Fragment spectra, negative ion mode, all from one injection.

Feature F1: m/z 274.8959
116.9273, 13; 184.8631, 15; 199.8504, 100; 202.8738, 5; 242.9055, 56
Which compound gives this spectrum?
Reads as inorganic or metal-containing ion. Elutes at 38.5 min. Collision energy 21.5.

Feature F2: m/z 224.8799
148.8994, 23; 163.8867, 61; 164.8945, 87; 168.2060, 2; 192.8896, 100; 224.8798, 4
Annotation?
Reads as inorganic or metal-containing ion. Elutes at 38.5 min. Collision energy 21.5.

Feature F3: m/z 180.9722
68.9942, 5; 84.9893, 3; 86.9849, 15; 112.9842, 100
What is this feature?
Reads as inorganic or metal-containing ion. Elutes at 38.4 min. Collision energy 21.5.

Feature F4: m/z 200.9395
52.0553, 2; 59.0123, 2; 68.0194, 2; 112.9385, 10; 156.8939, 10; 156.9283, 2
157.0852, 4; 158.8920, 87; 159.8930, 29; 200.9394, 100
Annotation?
Reads as inorganic or metal-containing ion. Elutes at 38.4 min. Collision energy 21.5.

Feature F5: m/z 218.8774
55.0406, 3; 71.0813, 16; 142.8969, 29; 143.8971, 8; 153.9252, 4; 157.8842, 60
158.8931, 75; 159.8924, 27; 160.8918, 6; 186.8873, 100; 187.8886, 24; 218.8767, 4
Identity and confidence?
Reads as inorganic or metal-containing ion. Elutes at 38.4 min. Collision energy 21.5.

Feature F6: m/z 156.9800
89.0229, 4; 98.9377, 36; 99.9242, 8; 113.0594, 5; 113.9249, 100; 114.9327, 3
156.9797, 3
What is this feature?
Reads as inorganic or metal-containing ion. Elutes at 38.5 min. Collision energy 21.5.

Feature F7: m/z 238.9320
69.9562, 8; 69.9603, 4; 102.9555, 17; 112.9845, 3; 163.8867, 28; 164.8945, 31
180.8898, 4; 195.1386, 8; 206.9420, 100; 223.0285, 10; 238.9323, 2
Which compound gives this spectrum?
Reads as inorganic or metal-containing ion. Elutes at 38.4 min. Collision energy 21.5.

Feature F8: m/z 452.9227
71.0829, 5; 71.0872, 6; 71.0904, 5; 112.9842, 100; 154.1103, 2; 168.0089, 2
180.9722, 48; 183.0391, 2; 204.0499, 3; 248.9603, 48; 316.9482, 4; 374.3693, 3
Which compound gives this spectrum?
Reads as inorganic or metal-containing ion. Elutes at 38.4 min. Collision energy 21.5.

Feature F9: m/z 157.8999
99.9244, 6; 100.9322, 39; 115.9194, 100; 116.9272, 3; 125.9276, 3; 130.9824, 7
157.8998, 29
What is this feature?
Reads as inorganic or metal-containing ion. Elutes at 38.4 min. Collision energy 21.5.

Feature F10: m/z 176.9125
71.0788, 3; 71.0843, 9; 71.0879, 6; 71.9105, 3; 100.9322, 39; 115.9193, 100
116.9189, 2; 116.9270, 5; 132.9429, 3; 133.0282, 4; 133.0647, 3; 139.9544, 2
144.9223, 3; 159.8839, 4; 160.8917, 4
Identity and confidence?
Reads as inorganic or metal-containing ion. Elutes at 38.5 min. Collision energy 21.5.

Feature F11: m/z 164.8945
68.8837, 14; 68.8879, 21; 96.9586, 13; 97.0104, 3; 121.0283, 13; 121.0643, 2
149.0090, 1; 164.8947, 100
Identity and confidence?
Reads as inorganic or metal-containing ion. Elutes at 38.4 min. Collision energy 21.5.

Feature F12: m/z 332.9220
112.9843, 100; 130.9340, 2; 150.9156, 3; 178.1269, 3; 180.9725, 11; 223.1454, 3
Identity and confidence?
Likely salt cluster ion: C5HO6F6NaK-. A better scan would help confirm this. Elutes at 38.4 min. Collision energy 21.5.

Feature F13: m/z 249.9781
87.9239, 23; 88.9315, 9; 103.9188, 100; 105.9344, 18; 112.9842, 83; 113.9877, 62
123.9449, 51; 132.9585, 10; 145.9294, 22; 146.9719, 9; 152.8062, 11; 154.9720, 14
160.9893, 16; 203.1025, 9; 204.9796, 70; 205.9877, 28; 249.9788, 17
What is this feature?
Reads as inorganic or metal-containing ion. Elutes at 38.4 min. Collision energy 21.5.

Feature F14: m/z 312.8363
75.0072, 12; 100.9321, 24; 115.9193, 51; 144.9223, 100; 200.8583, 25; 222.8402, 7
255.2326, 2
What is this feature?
Reads as inorganic or metal-containing ion. Elutes at 38.5 min. Collision energy 21.5.

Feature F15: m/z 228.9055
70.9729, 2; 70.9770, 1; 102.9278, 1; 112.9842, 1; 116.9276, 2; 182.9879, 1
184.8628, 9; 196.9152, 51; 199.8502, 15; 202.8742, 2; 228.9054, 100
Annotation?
Reads as inorganic or metal-containing ion. Elutes at 38.5 min. Collision energy 21.5.

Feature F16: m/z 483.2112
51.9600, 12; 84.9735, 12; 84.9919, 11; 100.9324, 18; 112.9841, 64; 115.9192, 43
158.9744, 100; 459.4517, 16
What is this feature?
Tentative composition C24H30F3N2O5-. Another ion of the same compound would help confirm this. Elutes at 38.4 min. Collision energy 21.5.

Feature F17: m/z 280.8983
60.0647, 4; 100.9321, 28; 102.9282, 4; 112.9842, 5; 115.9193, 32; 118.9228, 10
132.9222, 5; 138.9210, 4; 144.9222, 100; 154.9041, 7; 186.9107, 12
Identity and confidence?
Reads as inorganic or metal-containing ion. Elutes at 38.5 min. Collision energy 21.5.

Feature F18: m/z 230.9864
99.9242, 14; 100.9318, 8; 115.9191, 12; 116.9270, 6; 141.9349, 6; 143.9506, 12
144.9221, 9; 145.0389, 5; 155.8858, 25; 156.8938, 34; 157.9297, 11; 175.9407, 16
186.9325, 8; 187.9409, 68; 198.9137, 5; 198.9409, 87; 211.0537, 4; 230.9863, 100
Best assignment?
Reads as inorganic or metal-containing ion. The spectrum may be mixed. Elutes at 38.5 min. Collision energy 21.5.

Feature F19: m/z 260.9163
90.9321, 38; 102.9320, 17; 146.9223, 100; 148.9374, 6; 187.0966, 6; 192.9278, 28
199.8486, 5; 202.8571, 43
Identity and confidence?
Reads as inorganic or metal-containing ion. Elutes at 38.4 min. Collision energy 21.5.

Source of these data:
Source: Solanum lycopersicum
Mass spectrometer: Thermo Q Exactive Plus Orbitrap
Preparation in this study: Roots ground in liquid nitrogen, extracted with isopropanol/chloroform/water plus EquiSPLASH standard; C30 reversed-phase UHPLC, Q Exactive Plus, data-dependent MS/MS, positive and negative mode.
Sample: method: C30 reversed phase, negative mode; treatment: hypoxia (48 h waterlogging); material: roots; strain: Moneymaker; extract: isopropanol/chloroform/methanol lipid extraction
Data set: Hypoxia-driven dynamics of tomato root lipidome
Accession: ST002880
